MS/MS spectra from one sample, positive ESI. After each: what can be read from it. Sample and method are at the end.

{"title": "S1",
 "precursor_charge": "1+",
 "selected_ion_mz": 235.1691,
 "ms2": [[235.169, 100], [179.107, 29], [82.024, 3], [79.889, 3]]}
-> C15H23O2+; most likely C15H22O2 as [M+H]+. No structure assigned. Retention time: 0.3 min.
Peak assignments: 179.107 = C11H15O2+ (C4H8 lost); 235.169 = C15H23O2+ precursor

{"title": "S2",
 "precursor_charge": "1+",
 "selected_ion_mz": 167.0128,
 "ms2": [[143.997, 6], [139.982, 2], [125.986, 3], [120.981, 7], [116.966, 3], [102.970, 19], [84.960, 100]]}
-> Reads as inorganic or metal-containing ion. Retention time: 0.5 min.

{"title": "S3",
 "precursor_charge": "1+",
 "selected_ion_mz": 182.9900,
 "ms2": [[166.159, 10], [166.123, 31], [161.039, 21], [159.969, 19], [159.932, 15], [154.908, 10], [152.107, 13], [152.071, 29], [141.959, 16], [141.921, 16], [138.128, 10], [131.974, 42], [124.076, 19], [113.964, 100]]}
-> Reads as inorganic or metal-containing ion. A better scan would help confirm this. Retention time: 0.6 min.

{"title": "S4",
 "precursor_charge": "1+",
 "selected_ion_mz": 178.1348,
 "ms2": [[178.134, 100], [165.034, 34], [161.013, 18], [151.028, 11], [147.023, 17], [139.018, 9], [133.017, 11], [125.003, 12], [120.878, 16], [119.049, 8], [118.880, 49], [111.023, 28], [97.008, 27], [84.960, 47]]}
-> Unassigned. Retention time: 0.7 min.

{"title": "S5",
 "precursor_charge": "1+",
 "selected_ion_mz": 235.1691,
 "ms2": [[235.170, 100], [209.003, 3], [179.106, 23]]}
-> C15H23O2+; most likely C15H22O2 as [M+H]+. No structure assigned. A better scan would help confirm this. Retention time: 0.3 min.
Peak assignments: 179.106 = C11H15O2+ (C4H8 lost); 235.170 = C15H23O2+ precursor
Ranked candidates for C15H22O2 [M+H]+: 0.15 5-methoxy-2,3,4-trimethyl-6-(3-methylbut-2-enyl)phenol, COc1c(C)c(C)c(C)c(O)c1CC=C(C)C; 0.85 other

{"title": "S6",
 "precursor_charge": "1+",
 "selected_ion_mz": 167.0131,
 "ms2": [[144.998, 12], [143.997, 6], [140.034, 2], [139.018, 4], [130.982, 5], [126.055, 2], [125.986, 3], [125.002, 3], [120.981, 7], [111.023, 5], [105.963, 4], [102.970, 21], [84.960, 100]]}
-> Reads as inorganic or metal-containing ion. Retention time: 0.7 min.

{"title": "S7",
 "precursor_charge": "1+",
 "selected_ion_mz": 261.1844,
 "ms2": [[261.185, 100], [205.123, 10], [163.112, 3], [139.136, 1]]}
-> C17H25O2+; most likely C17H24O2 as [M+H]+. No structure assigned. Retention time: 0.2 min.
Peak assignments: 163.112 = C11H15O+ (C6H10O lost); 205.123 = C13H17O2+ (C4H8 lost); 261.185 = C17H25O2+ precursor

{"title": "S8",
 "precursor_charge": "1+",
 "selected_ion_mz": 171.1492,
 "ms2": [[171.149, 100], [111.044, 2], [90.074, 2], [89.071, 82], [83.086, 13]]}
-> C9H19N2O+; most likely C9H18N2O as [M+H]+. No structure assigned. Retention time: 0.3 min.
Peak assignments: 83.086 = C6H11+ (C3H8N2O lost); 89.071 = C3H9N2O+ (C6H10 lost); 171.149 = C9H19N2O+ precursor
Ranked candidates for C9H18N2O [M+H]+: 0.25 3-Cyclohexyl-1,1-dimethylurea, CN(C)C(=O)NC1CCCCC1; 0.05 1-Cyclohexyl-3-ethylurea, CCNC(=O)NC1CCCCC1; 0.70 other

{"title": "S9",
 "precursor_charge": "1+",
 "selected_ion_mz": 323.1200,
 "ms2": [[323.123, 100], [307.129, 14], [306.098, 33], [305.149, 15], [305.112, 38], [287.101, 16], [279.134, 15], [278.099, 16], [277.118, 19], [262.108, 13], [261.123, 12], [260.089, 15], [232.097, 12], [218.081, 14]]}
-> Mass differences fit CH3NO to 278.099. Retention time: 0.7 min.

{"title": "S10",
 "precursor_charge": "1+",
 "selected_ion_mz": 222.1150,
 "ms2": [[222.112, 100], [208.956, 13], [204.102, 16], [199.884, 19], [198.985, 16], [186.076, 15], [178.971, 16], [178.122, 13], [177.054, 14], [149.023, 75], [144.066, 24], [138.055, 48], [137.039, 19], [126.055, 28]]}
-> No confident match or formula. Retention time: 0.7 min.

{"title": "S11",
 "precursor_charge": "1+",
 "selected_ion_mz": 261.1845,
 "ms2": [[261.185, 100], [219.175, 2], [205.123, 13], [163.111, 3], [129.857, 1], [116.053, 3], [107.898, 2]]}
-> Best ion formula, uncertain: C17H25O2+. Retention time: 0.3 min.
Peak assignments: 163.111 = C11H15O+ (C6H10O lost); 205.123 = C13H17O2+ (C4H8 lost); 219.175 = C15H23O+ (C2H2O lost); 261.185 = C17H25O2+ precursor

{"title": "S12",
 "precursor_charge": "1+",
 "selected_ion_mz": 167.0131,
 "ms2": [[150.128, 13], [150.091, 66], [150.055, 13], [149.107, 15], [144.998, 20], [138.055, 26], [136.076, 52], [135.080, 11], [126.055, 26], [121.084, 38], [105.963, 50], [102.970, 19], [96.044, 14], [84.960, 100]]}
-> Reads as calcium adduct ion (CaC5H7N2O2+). A better scan would help confirm this. Retention time: 0.6 min.

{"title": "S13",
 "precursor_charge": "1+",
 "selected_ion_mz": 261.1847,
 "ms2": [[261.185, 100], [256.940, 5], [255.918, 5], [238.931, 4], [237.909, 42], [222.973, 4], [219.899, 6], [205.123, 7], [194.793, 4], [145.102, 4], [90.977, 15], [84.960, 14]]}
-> Reads as inorganic or metal-containing ion. Retention time: 0.5 min.

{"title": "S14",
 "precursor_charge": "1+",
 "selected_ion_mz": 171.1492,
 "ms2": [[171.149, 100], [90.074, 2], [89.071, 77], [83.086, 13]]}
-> C9H19N2O+; most likely C9H18N2O as [M+H]+. No structure assigned. Retention time: 0.2 min.
Peak assignments: 83.086 = C6H11+ (C3H8N2O lost); 89.071 = C3H9N2O+ (C6H10 lost); 171.149 = C9H19N2O+ precursor
Ranked candidates for C9H18N2O [M+H]+: 0.24 3-Cyclohexyl-1,1-dimethylurea, CN(C)C(=O)NC1CCCCC1; 0.05 1-Cyclohexyl-3-ethylurea, CCNC(=O)NC1CCCCC1; 0.71 other

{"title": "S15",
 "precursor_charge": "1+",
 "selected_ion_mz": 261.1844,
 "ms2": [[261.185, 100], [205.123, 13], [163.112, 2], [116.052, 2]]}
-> Best ion formula, uncertain: C17H25O2+. Retention time: 0.2 min.
Peak assignments: 163.112 = C11H15O+ (C6H10O lost); 205.123 = C13H17O2+ (C4H8 lost); 261.185 = C17H25O2+ precursor

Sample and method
Source given for the study: environmental samples
Mass spectrometer: Q Exactive
Study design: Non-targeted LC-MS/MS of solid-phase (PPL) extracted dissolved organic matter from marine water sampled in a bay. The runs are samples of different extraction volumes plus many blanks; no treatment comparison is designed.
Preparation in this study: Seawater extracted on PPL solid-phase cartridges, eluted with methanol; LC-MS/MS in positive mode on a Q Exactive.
Extract: PPL solid-phase extraction
Method: positive mode
Material: seawater dissolved organic matter
Study: Marine DOM Hawaii K-Bay Survey
